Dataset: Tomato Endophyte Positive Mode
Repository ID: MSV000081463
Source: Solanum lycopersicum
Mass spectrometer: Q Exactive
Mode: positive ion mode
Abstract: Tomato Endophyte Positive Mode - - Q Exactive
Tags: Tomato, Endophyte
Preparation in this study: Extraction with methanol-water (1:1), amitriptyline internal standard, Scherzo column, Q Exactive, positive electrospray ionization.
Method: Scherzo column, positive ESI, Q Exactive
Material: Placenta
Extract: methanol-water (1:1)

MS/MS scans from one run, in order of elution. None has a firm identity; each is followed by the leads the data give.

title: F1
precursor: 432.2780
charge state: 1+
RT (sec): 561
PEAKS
81.0701/21 C6H9+
88.0395/52 C3H6NO2+
93.0701/20 C7H9+
95.0857/32 C7H11+
109.1013/70 C8H13+
125.0963/21 C8H13O+
139.1119/87 C9H15O+
151.1121/19 C10H15O+
155.1069/54 C9H15O2+
173.1175/100 C9H17O3+
187.1331/24 C10H19O3+
275.2007/26
293.2110/55 C18H29O3+
307.2266/37 C19H31O3+
Result: Ion formula probably C22H42NO5S+.

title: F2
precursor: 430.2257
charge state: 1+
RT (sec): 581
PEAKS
81.0702/31 C6H9+
97.1014/19 C7H13+
122.0272/19 C3H8NO2S+
125.0963/17 C8H13O+
131.0163/26 C5H7O2S+
238.0871/17
242.1213/24 C12H20NO2S+
256.0972/28
268.1364/28 C14H22NO2S+
282.2063/40 C16H28NO3+
291.1955/27 C18H27O3+
314.1418/30 C15H24NO4S+
412.2158/100 C21H34NO5S+ (H2O lost)
430.2273/83 C21H36NO6S+ precursor
Result: C21H36NO6S+; most likely C21H35NO6S as [M+H]+. No structure assigned.

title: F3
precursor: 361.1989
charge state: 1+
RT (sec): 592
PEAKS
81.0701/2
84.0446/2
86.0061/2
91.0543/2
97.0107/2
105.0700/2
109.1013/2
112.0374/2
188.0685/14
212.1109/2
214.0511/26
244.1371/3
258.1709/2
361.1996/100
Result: Ion formula probably C19H30NaO5+. Another ion of the same compound would help confirm this.

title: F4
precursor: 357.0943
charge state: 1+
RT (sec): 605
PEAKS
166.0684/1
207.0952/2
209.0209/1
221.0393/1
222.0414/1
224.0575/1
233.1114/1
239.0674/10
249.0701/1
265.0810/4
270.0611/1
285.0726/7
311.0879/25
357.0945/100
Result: Neutral losses: CH2O2 to 311.0879. Tentative formulas, best first: C15H21N2O4S2+ (100% of fragment height). Top candidate: [M+H]+ of C15H20N2O4S2. If C15H21N2O4S2+: peaks explained: 311.0879 C14H19N2O2S2+, 285.0726 C12H17N2O2S2+, 239.0674 C11H15N2S2+, 233.1114 C13H17N2S+, 224.0575 C11H14NS2+, 209.0209 C9H9N2S2+, 207.0952 C11H15N2S+.

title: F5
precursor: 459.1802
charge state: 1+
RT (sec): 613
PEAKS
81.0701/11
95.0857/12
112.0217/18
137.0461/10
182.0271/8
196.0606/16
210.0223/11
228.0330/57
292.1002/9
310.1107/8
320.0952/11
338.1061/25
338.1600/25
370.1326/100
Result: Fragments with one fitting formula: 95.0857 C7H11+, 81.0701 C6H9+.

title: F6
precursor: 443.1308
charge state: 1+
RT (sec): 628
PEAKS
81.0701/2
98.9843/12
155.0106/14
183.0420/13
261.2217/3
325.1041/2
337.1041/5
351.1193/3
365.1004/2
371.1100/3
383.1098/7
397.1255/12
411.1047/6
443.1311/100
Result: Neutral losses: CH4O to 411.1047, CH2O2 to 397.1255, C2H4O2 to 383.1098. Fragments with one fitting formula: 81.0701 C6H9+. Tentative formulas, best first: C21H24NaO9+ (90% of fragment height).

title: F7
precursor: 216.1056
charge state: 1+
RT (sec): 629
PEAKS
71.0859/34 C5H11+
73.0110/18 C3H5S+
87.0443/8 C4H7O2+
91.0214/14 C3H7OS+
91.0544/3
99.0806/34 C6H11O+
112.0758/3
118.0323/100 C4H8NOS+ (C6H10O lost)
136.0759/6 C8H10NO+ (C2H8OS lost)
175.0882/5
184.0936/10
193.0993/5
198.1126/6
216.1059/79 C10H18NO2S+ precursor
Result: C10H18NO2S+; most likely C10H17NO2S as [M+H]+. No structure assigned.

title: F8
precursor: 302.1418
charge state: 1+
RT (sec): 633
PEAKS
73.0110/30 C3H5S+
79.0545/8 C6H7+
81.0701/6 C6H9+
83.0858/9 C6H11+
91.0212/8 C3H7OS+
97.1013/28 C7H13+
107.0857/14 C8H11+
118.0322/100 C4H8NOS+
125.0962/35 C8H13O+
135.0806/10 C9H11O+
203.1278/15 C10H19O4+ (C4H5NS lost)
256.0978/11
270.1159/84 C13H20NO3S+ (CH4O lost)
302.1416/74 C14H24NO4S+ precursor
Result: C14H24NO4S+; most likely C14H23NO4S as [M+H]+. No structure assigned.

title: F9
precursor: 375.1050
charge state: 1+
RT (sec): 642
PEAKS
81.0702/18 C6H9+
115.0578/30 C6H11S+
122.0272/7 C3H8NO2S+
123.0807/6 C8H11O+
125.0963/9 C8H13O+
129.9960/19 C4H4NO2S+
172.0065/6 C6H6NO3S+
184.0067/6 C7H6NO3S+
187.0788/4 C9H15O2S+
218.0639/7 C12H12NOS+
236.0745/33 C12H14NO2S+
254.0849/100 C12H16NO3S+
286.0566/13 C12H16NO3S2+ (C3H7NO2 lost)
357.0945/4 C15H21N2O4S2+ (H2O lost)
Result: Ion formula probably C15H23N2O5S2+.

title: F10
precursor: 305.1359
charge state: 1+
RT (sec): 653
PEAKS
79.0545/14 C6H7+
81.0702/15 C6H9+
91.0544/13 C7H7+
93.0701/13 C7H9+
95.0493/14 C6H7O+
95.0856/11 C7H11+
107.0855/11 C8H11+
109.0650/12 C7H9O+
131.0858/10 C10H11+
135.0806/26 C9H11O+
187.1122/15 C13H15O+
259.1697/28
287.1639/22
305.1358/100 C15H22NaO5+ precursor
Result: The ion is C15H22NaO5+. Another ion of the same compound would help confirm this.

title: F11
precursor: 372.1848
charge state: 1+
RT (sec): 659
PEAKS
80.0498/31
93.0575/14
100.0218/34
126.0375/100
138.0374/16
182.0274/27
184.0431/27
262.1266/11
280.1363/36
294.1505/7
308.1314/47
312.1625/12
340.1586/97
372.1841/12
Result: Neutral losses: CH4O to 340.1586. Fragments with one fitting formula: 80.0498 C5H6N+. Tentative formulas, best first: C18H30NO5S+ (98% of fragment height).

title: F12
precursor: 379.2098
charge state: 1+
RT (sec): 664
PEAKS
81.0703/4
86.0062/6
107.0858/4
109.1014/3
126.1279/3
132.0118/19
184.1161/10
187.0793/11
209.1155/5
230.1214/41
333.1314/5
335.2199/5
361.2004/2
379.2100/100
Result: Ion formula probably C19H32NaO6+. Another ion of the same compound would help confirm this.

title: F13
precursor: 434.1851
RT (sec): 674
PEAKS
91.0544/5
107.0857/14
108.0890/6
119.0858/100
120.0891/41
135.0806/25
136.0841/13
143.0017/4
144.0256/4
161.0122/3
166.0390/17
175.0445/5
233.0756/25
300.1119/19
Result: Fragments with one fitting formula: 135.0806 C9H11O+, 119.0858 C9H11+, 107.0857 C8H11+, 91.0544 C7H7+.

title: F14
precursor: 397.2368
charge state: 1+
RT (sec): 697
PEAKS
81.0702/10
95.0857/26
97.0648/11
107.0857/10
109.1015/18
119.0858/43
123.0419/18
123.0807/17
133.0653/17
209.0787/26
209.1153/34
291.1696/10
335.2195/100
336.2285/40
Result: Fragments with one fitting formula: 123.0807 C8H11O+, 119.0858 C9H11+, 109.1015 C8H13+, 107.0857 C8H11+, 97.0648 C6H9O+, 95.0857 C7H11+, 81.0702 C6H9+.

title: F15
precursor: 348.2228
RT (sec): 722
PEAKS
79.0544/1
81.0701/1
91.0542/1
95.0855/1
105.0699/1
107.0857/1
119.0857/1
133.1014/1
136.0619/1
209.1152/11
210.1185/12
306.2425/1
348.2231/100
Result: Fragments with one fitting formula: 136.0619 C5H6N5+, 133.1014 C10H13+, 119.0857 C9H11+, 107.0857 C8H11+, 105.0699 C8H9+, 95.0855 C7H11+, 91.0542 C7H7+, 81.0701 C6H9+, 79.0544 C6H7+.

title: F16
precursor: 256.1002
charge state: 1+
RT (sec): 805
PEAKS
86.0061/15 C3H4NS+
97.1010/7 C7H13+
107.0854/3 C8H11+
111.0439/7 C6H7O2+
111.1167/3 C8H15+
125.0962/37 C8H13O+
132.0116/20 C4H6NO2S+
137.0960/4 C9H13O+
152.1071/5 C9H14NO+
182.0972/4
197.1288/12
210.0938/9
228.1037/7
256.0993/100 C12H18NO3S+ precursor
Result: Ion formula probably C12H18NO3S+.
